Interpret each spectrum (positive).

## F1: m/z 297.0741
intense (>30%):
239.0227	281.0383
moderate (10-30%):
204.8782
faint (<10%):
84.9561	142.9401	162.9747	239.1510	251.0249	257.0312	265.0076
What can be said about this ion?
Likely siloxane background ion. This scan alone may not settle the call. RT = 0.4 min

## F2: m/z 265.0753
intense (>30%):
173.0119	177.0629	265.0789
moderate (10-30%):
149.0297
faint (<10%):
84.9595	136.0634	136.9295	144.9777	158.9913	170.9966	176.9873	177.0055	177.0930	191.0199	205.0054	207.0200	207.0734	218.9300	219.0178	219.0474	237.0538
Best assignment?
Formula candidates: C11H13N4O2S+ 0.26. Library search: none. RT = 1.0 min

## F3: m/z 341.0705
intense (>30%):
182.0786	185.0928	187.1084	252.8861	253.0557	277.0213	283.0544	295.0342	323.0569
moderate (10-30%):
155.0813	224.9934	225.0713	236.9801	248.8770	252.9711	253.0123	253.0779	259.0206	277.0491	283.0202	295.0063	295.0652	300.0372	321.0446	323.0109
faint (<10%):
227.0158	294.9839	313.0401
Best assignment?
Precursor loses CH2O2 to 295.0652. Formula candidates: C12H13N4O8+ 0.11. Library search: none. RT = 2.0 min

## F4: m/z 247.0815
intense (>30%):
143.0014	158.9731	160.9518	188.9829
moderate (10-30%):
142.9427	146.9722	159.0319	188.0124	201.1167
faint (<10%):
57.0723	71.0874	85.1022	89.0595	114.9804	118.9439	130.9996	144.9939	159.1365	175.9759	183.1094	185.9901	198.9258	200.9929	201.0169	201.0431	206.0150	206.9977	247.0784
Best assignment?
Fragments with one fitting formula: 89.0595 C4H9O2+, 85.1022 C6H13+, 71.0874 C5H11+. No formula scored well. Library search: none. RT = 4.6 min

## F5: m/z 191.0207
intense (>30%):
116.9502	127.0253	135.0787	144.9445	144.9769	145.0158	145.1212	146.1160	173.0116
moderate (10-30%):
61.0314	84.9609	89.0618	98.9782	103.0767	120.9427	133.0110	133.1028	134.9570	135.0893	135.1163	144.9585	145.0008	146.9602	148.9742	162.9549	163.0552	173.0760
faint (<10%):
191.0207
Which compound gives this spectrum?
Precursor loses H2O to 173.0116, C3H6 to 148.9742, CH2O2 to 145.0158, C4H8 to 134.9570. No formula scored well. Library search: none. RT = 5.6 min

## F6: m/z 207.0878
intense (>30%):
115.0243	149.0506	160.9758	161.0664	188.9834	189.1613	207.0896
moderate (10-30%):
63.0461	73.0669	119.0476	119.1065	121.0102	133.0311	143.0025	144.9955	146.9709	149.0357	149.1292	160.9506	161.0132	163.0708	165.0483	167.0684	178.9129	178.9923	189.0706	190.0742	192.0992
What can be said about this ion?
Fragments with one fitting formula: 119.1065 C6H15O2+. No formula scored well. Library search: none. RT = 8.1 min

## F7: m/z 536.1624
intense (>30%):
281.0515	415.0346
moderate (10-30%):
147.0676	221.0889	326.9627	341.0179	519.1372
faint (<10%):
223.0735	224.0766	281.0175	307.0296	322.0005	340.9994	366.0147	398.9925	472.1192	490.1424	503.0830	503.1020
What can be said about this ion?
Likely siloxane background ion. RT = 8.9 min

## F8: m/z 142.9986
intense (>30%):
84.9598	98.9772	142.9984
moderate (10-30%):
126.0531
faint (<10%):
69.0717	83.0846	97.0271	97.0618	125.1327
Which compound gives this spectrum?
Likely inorganic or metal-containing ion. RT = 9.0 min

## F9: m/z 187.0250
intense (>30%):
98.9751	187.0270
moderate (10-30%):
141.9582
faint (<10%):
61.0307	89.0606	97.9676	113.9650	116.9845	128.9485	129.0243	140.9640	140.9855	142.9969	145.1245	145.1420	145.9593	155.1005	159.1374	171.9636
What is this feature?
Likely inorganic or metal-containing ion. RT = 9.0 min

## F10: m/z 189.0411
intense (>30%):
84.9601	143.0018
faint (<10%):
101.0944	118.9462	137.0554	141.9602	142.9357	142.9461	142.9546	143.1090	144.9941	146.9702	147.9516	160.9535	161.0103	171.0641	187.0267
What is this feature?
Likely metal adduct ion. RT = 9.0 min

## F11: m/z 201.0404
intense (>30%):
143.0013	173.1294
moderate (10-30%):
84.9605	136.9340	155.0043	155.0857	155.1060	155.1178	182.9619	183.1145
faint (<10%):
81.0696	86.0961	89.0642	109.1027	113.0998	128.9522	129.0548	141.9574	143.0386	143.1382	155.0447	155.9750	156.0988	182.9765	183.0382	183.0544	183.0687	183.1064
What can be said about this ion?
No formula scored well. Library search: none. RT = 9.0 min

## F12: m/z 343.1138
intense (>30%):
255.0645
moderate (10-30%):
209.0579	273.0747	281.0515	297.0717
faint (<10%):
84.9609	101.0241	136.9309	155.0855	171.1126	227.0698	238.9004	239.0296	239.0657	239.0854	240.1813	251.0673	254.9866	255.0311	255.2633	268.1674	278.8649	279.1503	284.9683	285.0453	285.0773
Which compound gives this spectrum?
Precursor loses C2H6O to 297.0717. No formula scored well. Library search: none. RT = 9.1 min

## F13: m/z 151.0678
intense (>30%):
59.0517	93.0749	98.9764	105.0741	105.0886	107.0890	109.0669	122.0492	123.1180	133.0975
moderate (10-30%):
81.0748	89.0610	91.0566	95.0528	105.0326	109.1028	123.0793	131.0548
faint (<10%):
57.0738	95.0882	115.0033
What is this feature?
Fragments with one fitting formula: 89.0610 C4H9O2+. No formula scored well. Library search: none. RT = 9.1 min

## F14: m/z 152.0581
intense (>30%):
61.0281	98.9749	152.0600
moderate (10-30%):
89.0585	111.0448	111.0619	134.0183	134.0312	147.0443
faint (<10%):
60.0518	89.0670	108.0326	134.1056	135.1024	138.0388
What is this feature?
Fragments with one fitting formula: 89.0585 C4H9O2+. No formula scored well. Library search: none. RT = 9.1 min

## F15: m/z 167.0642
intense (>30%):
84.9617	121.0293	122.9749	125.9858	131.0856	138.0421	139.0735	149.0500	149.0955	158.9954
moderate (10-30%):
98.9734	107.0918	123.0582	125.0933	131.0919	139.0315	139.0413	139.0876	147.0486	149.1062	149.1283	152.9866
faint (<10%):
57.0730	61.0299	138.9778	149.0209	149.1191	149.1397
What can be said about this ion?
No formula scored well. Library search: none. RT = 9.1 min

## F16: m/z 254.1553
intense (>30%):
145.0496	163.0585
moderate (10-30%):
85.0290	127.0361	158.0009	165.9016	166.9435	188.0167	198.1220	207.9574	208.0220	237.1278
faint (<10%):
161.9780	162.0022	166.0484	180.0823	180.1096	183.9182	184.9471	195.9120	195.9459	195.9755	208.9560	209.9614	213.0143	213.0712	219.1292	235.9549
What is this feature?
Precursor loses NH3 to 237.1278. No formula scored well. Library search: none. RT = 9.2 min

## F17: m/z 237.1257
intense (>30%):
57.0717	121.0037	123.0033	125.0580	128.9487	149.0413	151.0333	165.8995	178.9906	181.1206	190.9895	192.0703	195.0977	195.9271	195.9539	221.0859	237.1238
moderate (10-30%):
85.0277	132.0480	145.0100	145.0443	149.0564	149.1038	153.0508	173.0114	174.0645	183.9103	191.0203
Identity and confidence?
Precursor loses C2H7N to 192.0703. Fragments with one fitting formula: 57.0717 C4H9+. No formula scored well. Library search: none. RT = 9.3 min

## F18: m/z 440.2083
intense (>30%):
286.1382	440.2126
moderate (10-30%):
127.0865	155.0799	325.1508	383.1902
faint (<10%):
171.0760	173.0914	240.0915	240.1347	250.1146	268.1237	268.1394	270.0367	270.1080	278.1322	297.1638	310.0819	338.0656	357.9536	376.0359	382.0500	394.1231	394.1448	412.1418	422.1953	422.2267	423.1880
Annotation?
Best ion formula, uncertain: C19H30N5O7+. This scan alone may not settle the call. RT = 9.4 min.
Fragment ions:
  440.2126: precursor
  383.1902: C17H27N4O6+
  325.1508: C14H21N4O5+
  268.1237: C7H18N5O6+
  250.1146: C7H16N5O5+
  173.0914: C7H13N2O3+
  171.0760: C7H11N2O3+
  127.0865: C6H11N2O+
Chance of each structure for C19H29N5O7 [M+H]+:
  NCC(=O)N1CCCC1C(=O)N1CC(O)CC1C(=O)NCC(=O)N1CCCC1C(=O)O 0.38
  something else 0.62

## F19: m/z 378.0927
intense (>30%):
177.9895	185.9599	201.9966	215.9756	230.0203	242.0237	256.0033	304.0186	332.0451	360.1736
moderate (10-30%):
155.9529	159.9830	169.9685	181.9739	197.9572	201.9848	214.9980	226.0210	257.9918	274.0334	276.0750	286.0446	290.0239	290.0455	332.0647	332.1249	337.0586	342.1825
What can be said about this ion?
Formula candidates: C17H20N3O3S2+ 0.15. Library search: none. RT = 9.4 min

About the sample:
Species: Aspergillus sydowii
Mass spectrometer: TripleTOF 5600
Preparation in this study: Cell-free supernatant lyophilized, extracted with cold acetone, resuspended in water:acetonitrile 95:5. Phenyl-Hexyl nanoLC, TripleTOF 5600+ ESI positive, data-dependent acquisition.
Study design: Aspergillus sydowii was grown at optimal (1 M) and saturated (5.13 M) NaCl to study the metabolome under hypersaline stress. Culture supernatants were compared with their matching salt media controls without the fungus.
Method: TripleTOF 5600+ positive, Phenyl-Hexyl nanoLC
Strain: EXF-12860
Treatment: 1 M NaCl (optimal)
Time: 4 days
Material: culture supernatant
Project: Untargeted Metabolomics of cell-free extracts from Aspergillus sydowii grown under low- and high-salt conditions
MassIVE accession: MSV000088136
